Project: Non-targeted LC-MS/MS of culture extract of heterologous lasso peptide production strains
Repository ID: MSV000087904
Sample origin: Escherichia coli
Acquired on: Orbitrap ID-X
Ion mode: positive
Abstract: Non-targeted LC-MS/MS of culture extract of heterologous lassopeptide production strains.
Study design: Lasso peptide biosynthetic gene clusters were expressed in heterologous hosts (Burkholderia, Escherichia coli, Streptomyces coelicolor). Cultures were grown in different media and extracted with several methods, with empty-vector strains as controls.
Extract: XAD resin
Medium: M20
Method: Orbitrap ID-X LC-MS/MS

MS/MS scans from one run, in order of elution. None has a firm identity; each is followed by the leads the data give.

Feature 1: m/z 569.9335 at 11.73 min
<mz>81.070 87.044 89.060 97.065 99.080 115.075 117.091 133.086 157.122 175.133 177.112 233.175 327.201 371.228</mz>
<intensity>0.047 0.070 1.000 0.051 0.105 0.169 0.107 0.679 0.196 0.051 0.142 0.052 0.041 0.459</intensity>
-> Small ions: 157.122 C9H17O2+, 117.091 C6H13O2+, 115.075 C6H11O2+, 99.080 C6H11O+, 97.065 C6H9O+, 89.060 C4H9O2+, 87.044 C4H7O2+. Often a marker: 89.060 (polyethylene glycol unit); isomers are possible. Formula: undetermined. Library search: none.

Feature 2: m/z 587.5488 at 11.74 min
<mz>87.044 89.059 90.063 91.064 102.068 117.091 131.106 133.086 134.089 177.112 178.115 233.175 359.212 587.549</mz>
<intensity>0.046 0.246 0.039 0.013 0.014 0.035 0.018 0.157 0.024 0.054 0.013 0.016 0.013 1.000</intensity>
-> [M+Na]+ of C36H72N2O2; a weak lead is N-[2-(hexadecanoylamino)ethyl]octadecanamide, CCCCCCCCCCCCCCCCCC(=O)NCCNC(=O)CCCCCCCCCCCCCCC or something close to it. This ion alone may not settle the call.
Peak formulas, by exact mass: 587.549 = precursor; 131.106 = C7H15O2+; 117.091 = C6H13O2+; 87.044 = C4H7O2+

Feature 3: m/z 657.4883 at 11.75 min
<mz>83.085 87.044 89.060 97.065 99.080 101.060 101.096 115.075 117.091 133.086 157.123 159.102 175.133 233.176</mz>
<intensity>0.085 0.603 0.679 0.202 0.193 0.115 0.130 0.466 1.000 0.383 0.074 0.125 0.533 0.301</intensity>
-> Small ions: 159.102 C8H15O3+, 157.123 C9H17O2+, 117.091 C6H13O2+, 115.075 C6H11O2+, 101.096 C6H13O+, 101.060 C5H9O2+, 99.080 C6H11O+, 97.065 C6H9O+, 89.060 C4H9O2+, 87.044 C4H7O2+, 83.085 C6H11+. Often a marker: 89.060 (polyethylene glycol unit); isomers are possible. Formula: undetermined. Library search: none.

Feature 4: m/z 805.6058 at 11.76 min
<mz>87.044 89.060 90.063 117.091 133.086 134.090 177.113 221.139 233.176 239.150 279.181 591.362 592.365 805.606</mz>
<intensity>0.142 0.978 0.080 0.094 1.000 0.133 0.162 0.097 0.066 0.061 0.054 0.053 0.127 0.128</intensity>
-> Small ions: 117.091 C6H13O2+, 89.060 C4H9O2+, 87.044 C4H7O2+. Often a marker: 89.060 (polyethylene glycol unit); isomers are possible. Formula: undetermined. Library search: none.

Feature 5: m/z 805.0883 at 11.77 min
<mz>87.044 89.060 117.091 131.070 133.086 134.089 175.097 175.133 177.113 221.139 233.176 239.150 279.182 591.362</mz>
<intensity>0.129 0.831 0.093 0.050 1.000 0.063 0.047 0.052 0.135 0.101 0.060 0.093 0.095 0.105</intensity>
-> Small ions: 131.070 C6H11O3+, 117.091 C6H13O2+, 89.060 C4H9O2+, 87.044 C4H7O2+. Often a marker: 89.060 (polyethylene glycol unit); isomers are possible. Formula: undetermined. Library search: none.

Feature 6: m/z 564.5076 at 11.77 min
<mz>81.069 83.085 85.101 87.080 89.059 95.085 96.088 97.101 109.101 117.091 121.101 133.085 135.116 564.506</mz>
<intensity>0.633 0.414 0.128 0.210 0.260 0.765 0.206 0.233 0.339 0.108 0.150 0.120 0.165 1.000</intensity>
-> Small ions: 135.116 C10H15+, 121.101 C9H13+, 109.101 C8H13+, 97.101 C7H13+, 95.085 C7H11+, 89.059 C4H9O2+, 85.101 C6H13+, 83.085 C6H11+, 81.069 C6H9+. Often a marker: 89.059 (polyethylene glycol unit); isomers are possible. Formula: undetermined. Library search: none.

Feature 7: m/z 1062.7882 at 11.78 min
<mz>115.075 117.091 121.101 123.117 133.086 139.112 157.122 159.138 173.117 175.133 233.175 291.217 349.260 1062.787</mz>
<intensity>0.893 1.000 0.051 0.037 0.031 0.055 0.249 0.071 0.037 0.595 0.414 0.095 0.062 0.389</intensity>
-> Small ions: 159.138 C9H19O2+, 157.122 C9H17O2+, 139.112 C9H15O+, 121.101 C9H13+, 117.091 C6H13O2+, 115.075 C6H11O2+. Formula: undetermined. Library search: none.

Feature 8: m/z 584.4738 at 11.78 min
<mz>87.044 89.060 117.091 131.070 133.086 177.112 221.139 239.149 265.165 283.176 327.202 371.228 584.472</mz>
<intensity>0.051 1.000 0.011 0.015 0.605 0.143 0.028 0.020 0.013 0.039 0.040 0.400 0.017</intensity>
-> [M+NH4]+ of C30H62O9; a weak lead is CCCCCCCCCCCCCCOCCOCCOCCOCCOCCOCCOCCOCCO or something close to it.
Peak formulas, by exact mass: 584.472 = precursor; 371.228 = C16H35O9+; 327.202 = C14H31O8+; 177.112 = C8H17O4+; 89.060 = C4H9O2+; 87.044 = C4H7O2+
Possible structures for C30H62O9 [M+NH4]+ (probability): CCCCCCCCCCCCCCOCCOCCOCCOCCOCCOCCOCCOCCO, p=0.60; something else, p=0.40
